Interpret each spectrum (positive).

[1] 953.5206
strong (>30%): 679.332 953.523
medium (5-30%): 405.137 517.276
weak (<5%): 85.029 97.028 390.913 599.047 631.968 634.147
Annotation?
By mass alone: 97.028 C5H5O2+, 85.029 C4H5O2+. Elutes at 11.2 min.

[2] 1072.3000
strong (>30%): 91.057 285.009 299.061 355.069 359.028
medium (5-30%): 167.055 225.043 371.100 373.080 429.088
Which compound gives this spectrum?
Likely siloxane background ion. Elutes at 11.2 min.

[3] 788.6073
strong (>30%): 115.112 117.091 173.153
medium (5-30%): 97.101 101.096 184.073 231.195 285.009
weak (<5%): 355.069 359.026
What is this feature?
C40H86NO13+; most likely C40H82O13 as [M+NH4]+. No structure assigned. Class: Organooxygen compounds. Elutes at 11.3 min.
Possible structures for C40H82O13 [M+NH4]+ (probability): CCCCOCC(C)OCC(C)OCC(C)OCC(C)OCC(C)OCC(C)OCC(C)OCC(C)OCC(C)OCC(C)OCC(C)OCC(C)O, p=49%; CCCCOC(C)COC(C)COC(C)COC(C)COC(C)COC(C)COC(C)COC(C)COC(C)COC(C)COC(C)COC(C)CO, p=15%; other, p=36%

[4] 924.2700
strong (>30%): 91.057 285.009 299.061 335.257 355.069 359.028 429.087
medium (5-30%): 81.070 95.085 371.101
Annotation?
Likely siloxane background ion. Elutes at 11.3 min.

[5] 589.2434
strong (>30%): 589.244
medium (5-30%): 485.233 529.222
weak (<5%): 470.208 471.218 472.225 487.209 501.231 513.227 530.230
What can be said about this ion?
Precursor loses C2H4O2 to 529.222. Tentative composition C35H33N4O5+. Elutes at 11.3 min.
Possible structures for C35H32N4O5 [M+H]+ (probability): C=CC1=C(C)c2cc3[nH]c(c(C=CC(=O)O)c3C)c3c4nc(cc5[nH]c(cc1n2)c(C)c5CC)C(C)=C4C(=O)C3C(=O)OC, p=27%; other, p=73%

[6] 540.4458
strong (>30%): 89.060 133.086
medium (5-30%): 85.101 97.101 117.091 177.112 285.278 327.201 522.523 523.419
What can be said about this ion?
Precursor loses NH3 to 523.419. Tentatively CCCCCCCCCCCCCCOCCOCCOCCOCCOCCOCCOCCO or a related isomer (C28H58O8, [M+NH4]+). Elutes at 11.3 min.
Possible structures for C28H58O8 [M+NH4]+ (probability): CCCCCCCCCCCCCCOCCOCCOCCOCCOCCOCCOCCO, p=52%; other, p=48%

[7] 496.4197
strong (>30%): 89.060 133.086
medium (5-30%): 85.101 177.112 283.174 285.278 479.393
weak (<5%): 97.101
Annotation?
Precursor loses NH3 to 479.393. Tentatively 3,6,9,12,15,18-Hexaoxadotriacontan-1-ol, CCCCCCCCCCCCCCOCCOCCOCCOCCOCCOCCO or a related isomer (C26H54O7, [M+NH4]+). Class: Organooxygen compounds. Elutes at 11.3 min.
Possible structures for C26H54O7 [M+NH4]+ (probability): 3,6,9,12,15,18-Hexaoxadotriacontan-1-ol, CCCCCCCCCCCCCCOCCOCCOCCOCCOCCOCCO, p=59%; other, p=41%

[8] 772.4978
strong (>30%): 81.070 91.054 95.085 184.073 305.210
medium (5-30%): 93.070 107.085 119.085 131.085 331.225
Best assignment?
By mass alone: 95.085 C7H11+, 91.054 C7H7+, 81.070 C6H9+. Possible markers: 91.054 (benzyl or tropylium). Elutes at 11.3 min.

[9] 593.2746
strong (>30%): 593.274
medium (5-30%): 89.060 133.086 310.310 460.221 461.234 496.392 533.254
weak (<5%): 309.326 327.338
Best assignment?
Precursor loses C2H4O2 to 533.254, C5H8O4 to 461.234. C35H37N4O5+; most likely C35H36N4O5 as [M+H]+. No structure assigned. Elutes at 11.3 min.

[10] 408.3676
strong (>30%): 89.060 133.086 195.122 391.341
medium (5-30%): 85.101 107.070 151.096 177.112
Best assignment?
Precursor loses NH3 to 391.341. Tentatively 2-[2-[2-(2-tetradecoxyethoxy)ethoxy]ethoxy]ethanol, CCCCCCCCCCCCCCOCCOCCOCCOCCO or a related isomer (C22H46O5, [M+NH4]+). Elutes at 11.3 min.
Possible structures for C22H46O5 [M+NH4]+ (probability): 2-[2-[2-(2-tetradecoxyethoxy)ethoxy]ethoxy]ethanol, CCCCCCCCCCCCCCOCCOCCOCCOCCO, p=69%; other, p=31%

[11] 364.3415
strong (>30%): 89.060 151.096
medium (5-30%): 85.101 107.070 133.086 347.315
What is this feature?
Precursor loses NH3 to 347.315. Tentatively 2-[2-(2-tetradecoxyethoxy)ethoxy]ethanol, CCCCCCCCCCCCCCOCCOCCOCCO or a related isomer (C20H42O4, [M+NH4]+). Elutes at 11.3 min.
Possible structures for C20H42O4 [M+NH4]+ (probability): 2-[2-(2-tetradecoxyethoxy)ethoxy]ethanol, CCCCCCCCCCCCCCOCCOCCOCCO, p=61%; other, p=39%

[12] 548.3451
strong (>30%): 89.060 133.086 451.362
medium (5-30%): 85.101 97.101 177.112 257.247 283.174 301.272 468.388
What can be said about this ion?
Tentatively CCCCCCCCCCCCOCCOCCOCCOCCOCCOCCOS(=O)(=O)O or a related isomer (C24H50O10S, [M+NH4]+). Class: Organic sulfuric acids and derivatives. Elutes at 11.3 min.
Possible structures for C24H50O10S [M+NH4]+ (probability): CCCCCCCCCCCCOCCOCCOCCOCCOCCOCCOS(=O)(=O)O, p=70%; other, p=30%

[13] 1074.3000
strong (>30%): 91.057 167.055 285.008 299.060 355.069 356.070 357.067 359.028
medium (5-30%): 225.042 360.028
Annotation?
Likely siloxane background ion. Elutes at 11.3 min.

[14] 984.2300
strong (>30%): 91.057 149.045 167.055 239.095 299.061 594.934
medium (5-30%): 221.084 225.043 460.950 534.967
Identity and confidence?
Likely siloxane background ion. Elutes at 11.4 min.

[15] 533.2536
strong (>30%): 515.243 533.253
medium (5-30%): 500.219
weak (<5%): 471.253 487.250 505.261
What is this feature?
Precursor loses H2O to 515.243. C33H33N4O3+; most likely C33H32N4O3 as [M+H]+. No structure assigned. Elutes at 11.4 min.
